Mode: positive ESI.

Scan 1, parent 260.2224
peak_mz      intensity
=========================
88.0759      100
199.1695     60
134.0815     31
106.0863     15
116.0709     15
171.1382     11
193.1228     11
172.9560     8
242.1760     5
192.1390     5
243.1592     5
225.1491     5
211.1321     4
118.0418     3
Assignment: By mass alone: 171.1382 C10H19O2+, 134.0815 C5H12NO3+, 116.0709 C5H10NO2+, 106.0863 C4H12NO2+, 88.0759 C4H10NO+. Formula: undetermined. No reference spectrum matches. Elutes at 7.7 min.

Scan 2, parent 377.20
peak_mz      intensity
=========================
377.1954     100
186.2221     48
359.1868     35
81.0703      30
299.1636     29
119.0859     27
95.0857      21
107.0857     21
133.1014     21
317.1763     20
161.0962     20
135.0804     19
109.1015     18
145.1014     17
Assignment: By mass alone: 145.1014 C11H13+, 135.0804 C9H11O+, 133.1014 C10H13+, 119.0859 C9H11+, 109.1015 C8H13+, 107.0857 C8H11+, 95.0857 C7H11+, 81.0703 C6H9+. Formula: undetermined. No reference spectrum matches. Elutes at 7.8 min.

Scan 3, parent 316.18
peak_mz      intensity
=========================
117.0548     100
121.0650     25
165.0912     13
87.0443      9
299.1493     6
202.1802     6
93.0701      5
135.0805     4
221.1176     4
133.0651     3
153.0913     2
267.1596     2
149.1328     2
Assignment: By mass alone: 165.0912 C10H13O2+, 121.0650 C8H9O+, 87.0443 C4H7O2+. Formula: undetermined. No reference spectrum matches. Elutes at 7.8 min.

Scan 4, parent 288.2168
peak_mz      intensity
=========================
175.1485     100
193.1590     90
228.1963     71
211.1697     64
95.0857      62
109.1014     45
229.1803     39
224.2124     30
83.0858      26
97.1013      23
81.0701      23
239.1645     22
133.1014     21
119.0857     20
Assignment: By mass alone: 109.1014 C8H13+, 97.1013 C7H13+, 95.0857 C7H11+, 83.0858 C6H11+, 81.0701 C6H9+. Formula: undetermined. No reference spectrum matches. Elutes at 7.8 min.

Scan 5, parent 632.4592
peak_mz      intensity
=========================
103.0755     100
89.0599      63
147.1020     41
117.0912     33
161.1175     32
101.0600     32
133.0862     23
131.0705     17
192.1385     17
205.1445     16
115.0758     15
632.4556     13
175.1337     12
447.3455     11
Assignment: By mass alone: 161.1175 C8H17O3+, 147.1020 C7H15O3+, 133.0862 C6H13O3+, 131.0705 C6H11O3+, 117.0912 C6H13O2+, 115.0758 C6H11O2+, 103.0755 C5H11O2+, 101.0600 C5H9O2+, 89.0599 C4H9O2+. Often a marker: 133.0862 (polyethylene glycol unit), 89.0599 (polyethylene glycol unit); isomers are possible. Formula: undetermined. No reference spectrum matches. Elutes at 7.8 min.

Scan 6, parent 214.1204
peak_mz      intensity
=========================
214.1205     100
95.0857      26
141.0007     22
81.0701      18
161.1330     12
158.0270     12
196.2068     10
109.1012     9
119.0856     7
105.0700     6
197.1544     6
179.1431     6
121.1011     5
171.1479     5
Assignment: By mass alone: 161.1330 C12H17+, 121.1011 C9H13+, 119.0856 C9H11+, 109.1012 C8H13+, 105.0700 C8H9+, 95.0857 C7H11+, 81.0701 C6H9+. Formula: undetermined. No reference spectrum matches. Elutes at 7.8 min.

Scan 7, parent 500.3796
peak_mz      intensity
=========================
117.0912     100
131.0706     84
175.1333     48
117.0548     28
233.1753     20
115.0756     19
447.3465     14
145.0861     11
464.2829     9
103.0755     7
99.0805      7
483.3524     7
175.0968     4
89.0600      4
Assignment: By mass alone: 145.0861 C7H13O3+, 131.0706 C6H11O3+, 117.0912 C6H13O2+, 117.0548 C5H9O3+, 115.0756 C6H11O2+, 103.0755 C5H11O2+, 99.0805 C6H11O+. Formula: undetermined. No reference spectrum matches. Elutes at 7.8 min.

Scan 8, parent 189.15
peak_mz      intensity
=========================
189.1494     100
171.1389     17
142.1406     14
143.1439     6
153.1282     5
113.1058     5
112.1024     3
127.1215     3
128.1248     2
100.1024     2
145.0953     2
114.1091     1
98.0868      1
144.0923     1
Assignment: Formula: undetermined. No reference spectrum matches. Elutes at 7.8 min.

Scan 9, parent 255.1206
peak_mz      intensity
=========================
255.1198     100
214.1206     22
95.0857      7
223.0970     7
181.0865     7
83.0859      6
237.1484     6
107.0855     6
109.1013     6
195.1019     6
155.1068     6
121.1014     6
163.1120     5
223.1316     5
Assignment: By mass alone: 155.1068 C9H15O2+, 109.1013 C8H13+, 95.0857 C7H11+, 83.0859 C6H11+. Formula: undetermined. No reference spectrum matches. Elutes at 7.9 min.

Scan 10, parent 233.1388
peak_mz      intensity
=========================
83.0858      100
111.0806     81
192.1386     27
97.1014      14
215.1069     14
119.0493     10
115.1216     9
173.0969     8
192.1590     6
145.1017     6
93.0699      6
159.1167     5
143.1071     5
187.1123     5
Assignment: By mass alone: 111.0806 C7H11O+, 97.1014 C7H13+, 83.0858 C6H11+. Formula: undetermined. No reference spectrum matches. Elutes at 7.9 min.

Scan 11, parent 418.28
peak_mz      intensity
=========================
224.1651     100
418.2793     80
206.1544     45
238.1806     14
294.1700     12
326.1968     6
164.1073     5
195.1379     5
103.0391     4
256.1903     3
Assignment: By mass alone: 164.1073 C10H14NO+. Formula: undetermined. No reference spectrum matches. Elutes at 7.9 min.

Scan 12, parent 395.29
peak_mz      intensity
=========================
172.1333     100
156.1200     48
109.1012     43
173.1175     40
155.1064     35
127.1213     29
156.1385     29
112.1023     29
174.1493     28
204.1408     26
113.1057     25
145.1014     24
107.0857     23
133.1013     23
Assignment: By mass alone: 174.1493 C9H20NO2+, 173.1175 C9H17O3+, 172.1333 C9H18NO2+, 156.1385 C9H18NO+, 155.1064 C9H15O2+, 145.1014 C11H13+, 133.1013 C10H13+, 109.1012 C8H13+, 107.0857 C8H11+. Formula: undetermined. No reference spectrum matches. Elutes at 7.9 min.

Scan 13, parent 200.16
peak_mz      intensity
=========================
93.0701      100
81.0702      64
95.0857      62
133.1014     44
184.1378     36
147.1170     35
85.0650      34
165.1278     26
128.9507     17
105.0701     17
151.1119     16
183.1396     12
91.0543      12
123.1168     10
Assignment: Formula: undetermined. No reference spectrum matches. Elutes at 7.9 min.

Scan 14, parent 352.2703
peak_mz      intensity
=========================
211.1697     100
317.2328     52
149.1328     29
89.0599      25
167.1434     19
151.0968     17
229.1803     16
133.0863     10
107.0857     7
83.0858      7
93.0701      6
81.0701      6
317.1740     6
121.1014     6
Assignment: By mass alone: 151.0968 C6H15O4+, 149.1328 C11H17+, 133.0863 C6H13O3+, 121.1014 C9H13+, 107.0857 C8H11+, 93.0701 C7H9+, 89.0599 C4H9O2+, 83.0858 C6H11+, 81.0701 C6H9+. Often a marker: 89.0599 (polyethylene glycol unit); isomers are possible. Formula: undetermined. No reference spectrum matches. Elutes at 7.9 min.

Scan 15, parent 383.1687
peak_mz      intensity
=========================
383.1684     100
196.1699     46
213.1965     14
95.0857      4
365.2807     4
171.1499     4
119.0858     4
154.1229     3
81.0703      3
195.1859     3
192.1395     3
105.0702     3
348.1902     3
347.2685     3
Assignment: By mass alone: 171.1499 C9H19N2O+, 154.1229 C9H16NO+, 119.0858 C9H11+, 105.0702 C8H9+, 95.0857 C7H11+, 81.0703 C6H9+. Formula: undetermined. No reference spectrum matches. Elutes at 8.0 min.

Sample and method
Source given for the study: environmental samples
Mass spectrometer: Q Exactive
Sample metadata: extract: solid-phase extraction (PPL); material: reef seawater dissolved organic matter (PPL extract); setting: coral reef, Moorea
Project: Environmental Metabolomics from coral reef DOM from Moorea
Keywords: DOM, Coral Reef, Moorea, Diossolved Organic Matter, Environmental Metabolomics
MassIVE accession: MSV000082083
